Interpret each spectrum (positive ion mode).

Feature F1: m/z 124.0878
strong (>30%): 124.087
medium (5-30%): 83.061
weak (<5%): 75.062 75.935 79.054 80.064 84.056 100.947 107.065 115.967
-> Best ion formula, uncertain: C6H10N3+. Elutes at 601 s.

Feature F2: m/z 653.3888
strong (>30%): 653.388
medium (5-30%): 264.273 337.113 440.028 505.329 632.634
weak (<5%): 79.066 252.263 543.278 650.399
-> Formula: undetermined. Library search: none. Elutes at 601 s.

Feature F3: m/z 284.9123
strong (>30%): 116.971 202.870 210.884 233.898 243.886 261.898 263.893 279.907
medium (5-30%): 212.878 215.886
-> Likely inorganic or metal-containing ion. Elutes at 590 s.

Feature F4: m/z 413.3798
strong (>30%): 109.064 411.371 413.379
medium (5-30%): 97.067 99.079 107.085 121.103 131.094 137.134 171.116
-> Best ion formula, uncertain: C29H49O+. Some main peaks are unassigned, so the spectrum may be mixed. Elutes at 591 s.

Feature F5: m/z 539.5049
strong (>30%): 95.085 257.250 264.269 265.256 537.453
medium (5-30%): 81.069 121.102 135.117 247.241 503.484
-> Composition C34H67O4+; not identified further. This scan alone may not settle the call. Elutes at 589 s.

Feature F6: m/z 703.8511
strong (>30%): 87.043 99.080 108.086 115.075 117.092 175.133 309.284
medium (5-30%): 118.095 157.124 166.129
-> Small ions: 117.092 C6H13O2+. Formula: undetermined. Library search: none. Elutes at 586 s.

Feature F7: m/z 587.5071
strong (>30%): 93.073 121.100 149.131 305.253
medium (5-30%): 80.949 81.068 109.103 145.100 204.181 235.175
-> Best ion formula, uncertain: C38H67O4+. Some main peaks are unassigned, so the spectrum may be mixed. Elutes at 601 s.

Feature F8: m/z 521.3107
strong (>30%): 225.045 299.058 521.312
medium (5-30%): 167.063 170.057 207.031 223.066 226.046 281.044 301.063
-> Likely siloxane background ion. This scan alone may not settle the call. Elutes at 586 s.

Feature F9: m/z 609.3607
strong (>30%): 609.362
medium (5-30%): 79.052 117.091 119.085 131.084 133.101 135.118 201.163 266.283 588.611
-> Small ions: 133.101 C10H13+, 119.085 C9H11+. Formula: undetermined. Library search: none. Elutes at 585 s.

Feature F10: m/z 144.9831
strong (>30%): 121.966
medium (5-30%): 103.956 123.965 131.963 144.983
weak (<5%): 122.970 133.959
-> Likely inorganic or metal-containing ion. Elutes at 596 s.

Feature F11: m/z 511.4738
strong (>30%): 135.117 [C10H15+] 247.242 265.253 [C18H33O+] 311.295 [C20H39O2+]
medium (5-30%): 81.069 [C6H9+] 97.102 [C7H13+] 121.101 [C9H13+] 149.137 266.258 509.259
-> Best ion formula, uncertain: C32H63O4+. Likely class: Fatty Acyls. Elutes at 596 s.

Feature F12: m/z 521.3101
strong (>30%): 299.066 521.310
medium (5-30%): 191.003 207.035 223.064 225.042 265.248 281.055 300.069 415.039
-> Likely siloxane background ion. This scan alone may not settle the call. Elutes at 588 s.

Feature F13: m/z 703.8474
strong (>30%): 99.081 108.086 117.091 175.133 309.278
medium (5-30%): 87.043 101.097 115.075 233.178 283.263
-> Small ions: 101.097 C6H13O+, 99.081 C6H11O+. Formula: undetermined. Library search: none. Elutes at 585 s.

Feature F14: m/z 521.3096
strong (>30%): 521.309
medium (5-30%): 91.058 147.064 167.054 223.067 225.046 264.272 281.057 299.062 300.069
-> Formula: undetermined. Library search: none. Elutes at 590 s.

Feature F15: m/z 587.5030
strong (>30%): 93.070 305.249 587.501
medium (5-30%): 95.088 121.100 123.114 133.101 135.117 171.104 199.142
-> Best ion formula, uncertain: C36H68NaO4+. This scan alone may not settle the call. Elutes at 599 s.

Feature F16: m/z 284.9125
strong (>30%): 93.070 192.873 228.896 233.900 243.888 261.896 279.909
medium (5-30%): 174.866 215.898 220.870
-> Likely inorganic or metal-containing ion. Elutes at 591 s.

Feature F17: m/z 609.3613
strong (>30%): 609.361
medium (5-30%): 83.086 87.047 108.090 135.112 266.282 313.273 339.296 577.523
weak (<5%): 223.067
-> Small ions: 83.086 C6H11+. Formula: undetermined. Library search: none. Elutes at 589 s.

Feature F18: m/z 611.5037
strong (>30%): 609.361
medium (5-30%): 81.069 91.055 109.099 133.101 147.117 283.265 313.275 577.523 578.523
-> Best ion formula, uncertain: C40H67O4+. This scan alone may not settle the call. Some main peaks are unassigned, so the spectrum may be mixed. Elutes at 586 s.

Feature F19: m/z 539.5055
strong (>30%): 81.069 [C6H9+] 257.248 [C16H33O2+] 265.254 [C18H33O+]
medium (5-30%): 83.085 [C6H11+] 239.236 247.244 [C18H31+] 266.257 282.280 283.271 537.453
-> Composition C34H67O4+; not identified further. This scan alone may not settle the call. Elutes at 587 s.

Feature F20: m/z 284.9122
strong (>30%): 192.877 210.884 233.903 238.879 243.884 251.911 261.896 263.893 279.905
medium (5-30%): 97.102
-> Likely inorganic or metal-containing ion. Elutes at 589 s.

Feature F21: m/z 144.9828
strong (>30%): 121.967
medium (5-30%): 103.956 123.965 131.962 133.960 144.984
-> Likely inorganic or metal-containing ion. This scan alone may not settle the call. Elutes at 598 s.

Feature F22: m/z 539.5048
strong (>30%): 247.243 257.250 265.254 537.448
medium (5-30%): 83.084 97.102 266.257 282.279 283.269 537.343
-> Composition C34H67O4+; not identified further. This scan alone may not settle the call. Elutes at 586 s.

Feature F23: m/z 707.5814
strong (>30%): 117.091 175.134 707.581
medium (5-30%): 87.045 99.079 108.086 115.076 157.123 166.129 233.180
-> Small ions: 87.045 C4H7O2+. Formula: undetermined. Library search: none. Elutes at 585 s.

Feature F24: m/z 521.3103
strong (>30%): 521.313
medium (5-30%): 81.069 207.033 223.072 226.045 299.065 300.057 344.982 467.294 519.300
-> Small ions: 81.069 C6H9+. Formula: undetermined. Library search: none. Elutes at 587 s.

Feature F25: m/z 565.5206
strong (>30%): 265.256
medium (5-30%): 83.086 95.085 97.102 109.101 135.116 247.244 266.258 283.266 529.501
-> Composition C36H69O4+; not identified further. This scan alone may not settle the call. Elutes at 586 s.

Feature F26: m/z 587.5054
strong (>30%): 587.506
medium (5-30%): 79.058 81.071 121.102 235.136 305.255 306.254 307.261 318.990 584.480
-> Best ion formula, uncertain: C38H67O4+. Elutes at 598 s.

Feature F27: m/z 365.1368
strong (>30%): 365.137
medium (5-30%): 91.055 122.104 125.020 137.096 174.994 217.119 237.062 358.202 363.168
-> Best ion formula, uncertain: C20H22NaO5+. This scan alone may not settle the call. Elutes at 599 s.

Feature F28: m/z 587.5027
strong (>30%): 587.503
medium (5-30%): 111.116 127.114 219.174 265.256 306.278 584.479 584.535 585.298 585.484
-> Best ion formula, uncertain: C38H67O4+. This scan alone may not settle the call. Elutes at 595 s.

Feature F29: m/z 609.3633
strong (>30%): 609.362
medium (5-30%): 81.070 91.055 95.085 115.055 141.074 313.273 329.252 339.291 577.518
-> Small ions: 115.055 C9H7+, 91.055 C7H7+, 81.070 C6H9+. Often a marker: 91.055 (benzyl or tropylium); isomers are possible. Formula: undetermined. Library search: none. Elutes at 588 s.

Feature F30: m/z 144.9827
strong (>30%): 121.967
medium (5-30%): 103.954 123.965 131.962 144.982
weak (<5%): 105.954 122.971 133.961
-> Likely inorganic or metal-containing ion. Elutes at 595 s.

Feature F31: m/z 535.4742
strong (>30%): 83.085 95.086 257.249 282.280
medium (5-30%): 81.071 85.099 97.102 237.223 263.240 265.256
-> Best ion formula, uncertain: C34H63O4+. Some main peaks are unassigned, so the spectrum may be mixed. Elutes at 584 s.

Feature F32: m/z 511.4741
strong (>30%): 97.104 247.243 [C18H31+] 265.254 [C18H33O+] 311.296 [C20H39O2+] 312.300
medium (5-30%): 93.070 [C7H9+] 95.087 [C7H11+] 135.116 201.190 266.261
-> Best ion formula, uncertain: C32H63O4+. Elutes at 595 s.

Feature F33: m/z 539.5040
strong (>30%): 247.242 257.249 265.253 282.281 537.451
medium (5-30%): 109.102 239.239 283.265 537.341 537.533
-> Composition C34H67O4+; not identified further. Elutes at 584 s.

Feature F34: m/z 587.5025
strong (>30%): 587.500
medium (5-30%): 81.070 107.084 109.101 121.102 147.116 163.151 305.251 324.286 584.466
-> Best ion formula, uncertain: C36H68NaO4+. Elutes at 597 s.

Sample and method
Organism or sample type: Homo sapiens
Mass spectrometer: maXis
Clinical group: rotavirus vaccine non-responder
Extract: ethanol extraction
Recent antibiotic use: Never
Material: stool
Study: CMI - UVA Fecal Metabolomics 10.11.2018
Tags: CMI, GNPS, Fecal, Metabolomics
